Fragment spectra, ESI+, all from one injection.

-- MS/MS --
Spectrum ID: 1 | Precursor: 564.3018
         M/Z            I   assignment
    120.0805        0.258    C8H10N+
    129.1027        0.187  C6H13N2O+
    177.0547        0.343   C10H9O3+
    187.1109        0.148   C13H15O+
    201.1195        0.155
    217.1178        1.000 C9H17N2O4+
    218.1212        0.173
    229.1539        0.302 C11H21N2O3+
    451.2157        0.206 C21H31N4O7+
    564.3009        0.490 C27H42N5O8+ precursor
Assignment: C27H42N5O8+; most likely C27H41N5O8 as [M+H]+. No structure assigned. Class: Polypeptides. This scan alone may not settle the call. Estimated probability 0.91. Retention time: 4.1 min.

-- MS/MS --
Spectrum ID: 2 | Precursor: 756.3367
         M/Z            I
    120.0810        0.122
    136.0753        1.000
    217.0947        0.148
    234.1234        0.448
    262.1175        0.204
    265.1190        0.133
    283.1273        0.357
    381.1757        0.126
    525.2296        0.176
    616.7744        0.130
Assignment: By mass alone: 120.0810 C8H10N+. Formula: undetermined. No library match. Retention time: 4.4 min.

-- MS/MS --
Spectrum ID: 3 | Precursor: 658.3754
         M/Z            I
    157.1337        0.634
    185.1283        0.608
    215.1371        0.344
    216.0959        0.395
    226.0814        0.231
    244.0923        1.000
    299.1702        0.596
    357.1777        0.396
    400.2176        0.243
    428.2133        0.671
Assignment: By mass alone: 157.1337 C8H17N2O+. Formula: undetermined. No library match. Retention time: 4.1 min.

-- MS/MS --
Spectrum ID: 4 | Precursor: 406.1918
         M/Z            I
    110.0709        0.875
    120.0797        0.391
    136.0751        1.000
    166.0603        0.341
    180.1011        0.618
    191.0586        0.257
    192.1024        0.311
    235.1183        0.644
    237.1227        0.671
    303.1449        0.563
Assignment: Formula: undetermined. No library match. Retention time: 4.5 min.

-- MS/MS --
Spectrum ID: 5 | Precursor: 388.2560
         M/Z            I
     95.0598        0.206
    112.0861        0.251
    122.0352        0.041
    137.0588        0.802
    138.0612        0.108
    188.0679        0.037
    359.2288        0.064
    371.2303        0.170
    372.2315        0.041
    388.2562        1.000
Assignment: Neutral losses: NH3 to 371.2303. By mass alone: 112.0861 C5H10N3+, 95.0598 C5H7N2+. Formula candidates: C17H34N5O5+ (90% of fragment height); C20H35N3NaO3+ (79% of fragment height). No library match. Retention time: 4.3 min.

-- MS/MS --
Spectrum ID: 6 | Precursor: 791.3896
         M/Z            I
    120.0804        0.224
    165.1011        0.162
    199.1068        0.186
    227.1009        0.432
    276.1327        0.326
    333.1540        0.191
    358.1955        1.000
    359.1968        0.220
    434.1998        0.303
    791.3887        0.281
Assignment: By mass alone: 120.0804 C8H10N+. Formula: undetermined. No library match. Retention time: 4.0 min.

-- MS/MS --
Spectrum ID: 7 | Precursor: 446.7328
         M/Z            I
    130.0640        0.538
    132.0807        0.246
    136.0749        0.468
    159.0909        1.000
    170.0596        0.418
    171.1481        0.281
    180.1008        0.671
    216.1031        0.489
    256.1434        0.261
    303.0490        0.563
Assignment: By mass alone: 159.0909 C10H11N2+, 132.0807 C9H10N+. Formula: undetermined. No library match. Retention time: 4.5 min.

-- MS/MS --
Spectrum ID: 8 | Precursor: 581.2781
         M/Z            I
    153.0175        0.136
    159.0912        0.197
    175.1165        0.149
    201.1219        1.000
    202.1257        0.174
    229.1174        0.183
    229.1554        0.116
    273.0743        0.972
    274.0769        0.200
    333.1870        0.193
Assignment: By mass alone: 159.0912 C10H11N2+. Formula: undetermined. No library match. Retention time: 4.3 min.

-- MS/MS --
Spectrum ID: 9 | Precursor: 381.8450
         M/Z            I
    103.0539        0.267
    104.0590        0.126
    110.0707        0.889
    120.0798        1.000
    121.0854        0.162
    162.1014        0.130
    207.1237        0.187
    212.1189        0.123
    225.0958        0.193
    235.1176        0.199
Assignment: By mass alone: 103.0539 C8H7+. Formula: undetermined. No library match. Retention time: 4.1 min.

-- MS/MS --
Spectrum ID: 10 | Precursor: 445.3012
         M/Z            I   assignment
    120.0803        0.175    C8H10N+
    129.1037        0.215
    142.1225        0.177   C8H16NO+
    157.1324        0.166  C8H17N2O+
    159.0907        0.239  C10H11N2+
    187.1436        1.000 C9H19N2O2+
    197.1279        0.171 C10H17N2O2+
    215.1385        0.460 C10H19N2O3+
    231.1702        0.284 C11H23N2O3+
    245.0912        0.214
Assignment: C21H41N4O6+; most likely C21H40N4O6 as [M+H]+. No structure assigned. This scan alone may not settle the call. Estimated probability 0.76. Retention time: 4.1 min.

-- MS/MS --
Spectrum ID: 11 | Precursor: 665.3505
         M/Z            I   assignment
    120.0808        0.378    C8H10N+
    171.1123        0.220 C8H15N2O2+
    199.1075        0.286 C9H15N2O3+
    212.1032        0.216 C9H14N3O3+
    221.1118        0.190 C8H17N2O5+
    229.1540        0.211 C11H21N2O3+
    282.1448        0.194 C13H20N3O4+
    300.1541        0.172 C13H22N3O5+
    318.1656        1.000 C13H24N3O6+
    319.1716        0.147
Assignment: C31H49N6O10+; most likely C31H48N6O10 as [M+H]+. No structure assigned. Estimated probability 0.89. Retention time: 4.1 min.

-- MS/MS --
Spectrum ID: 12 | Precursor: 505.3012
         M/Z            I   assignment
    120.0804        0.243    C8H10N+
    136.0753        0.375   C8H10NO+
    166.0854        0.378  C9H12NO2+
    171.1109        0.172
    185.1639        0.529 C10H21N2O+
    213.1606        0.290 C11H21N2O2+
    229.1541        1.000 C11H21N2O3+
    230.1557        0.167
    249.1590        0.157 C14H21N2O2+
    270.1794        0.335 C13H24N3O3+
Assignment: Ion formula probably C26H41N4O6+. This spectrum alone may not be enough to confirm it. Estimated probability 0.65. Retention time: 4.1 min.

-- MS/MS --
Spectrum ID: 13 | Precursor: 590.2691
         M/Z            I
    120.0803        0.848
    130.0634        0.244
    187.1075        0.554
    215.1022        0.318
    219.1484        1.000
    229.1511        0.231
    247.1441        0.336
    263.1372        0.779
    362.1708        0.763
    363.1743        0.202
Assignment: By mass alone: 120.0803 C8H10N+. Formula: undetermined. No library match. Retention time: 4.5 min.

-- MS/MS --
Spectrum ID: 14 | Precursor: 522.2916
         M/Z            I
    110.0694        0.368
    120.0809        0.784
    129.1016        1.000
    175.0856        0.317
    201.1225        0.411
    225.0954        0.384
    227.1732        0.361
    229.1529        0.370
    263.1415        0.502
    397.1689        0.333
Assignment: By mass alone: 120.0809 C8H10N+. Formula: undetermined. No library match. Retention time: 4.2 min.

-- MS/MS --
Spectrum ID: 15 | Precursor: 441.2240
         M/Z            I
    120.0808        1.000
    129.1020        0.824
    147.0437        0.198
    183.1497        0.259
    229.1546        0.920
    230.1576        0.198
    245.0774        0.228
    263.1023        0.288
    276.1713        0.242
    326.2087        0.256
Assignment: By mass alone: 120.0808 C8H10N+. Formula: undetermined. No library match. Retention time: 4.0 min.

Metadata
Organisms in the study include: Homo sapiens, Rattus norvegicus
Mass spectrometer: maXis
Preparation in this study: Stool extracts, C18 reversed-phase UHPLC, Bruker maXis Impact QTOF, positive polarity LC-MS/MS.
Material: stool
Method: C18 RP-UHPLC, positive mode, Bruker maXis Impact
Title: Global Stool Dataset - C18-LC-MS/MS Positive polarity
Keywords: Stool
